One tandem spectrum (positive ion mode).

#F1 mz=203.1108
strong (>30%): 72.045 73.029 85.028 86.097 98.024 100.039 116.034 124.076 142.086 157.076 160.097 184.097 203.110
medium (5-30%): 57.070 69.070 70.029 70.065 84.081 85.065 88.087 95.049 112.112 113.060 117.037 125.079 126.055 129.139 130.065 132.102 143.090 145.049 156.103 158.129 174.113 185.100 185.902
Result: Likely pantothenic acid, CC(C)(CO)C(O)C(=O)NCCC(=O)O (C9H17NO5, [M+H-H2O]+). What was isolated is the M+1 isotope of that ion. (p = 0.79). Retention 33 s.

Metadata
Organism: Mus musculus
MS platform: Q Exactive
Extract: methanol-water (1:1)
Material: kidney
Method: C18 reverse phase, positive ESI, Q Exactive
Sex: female
Title: ABX 3D Mouse Plates 17-21
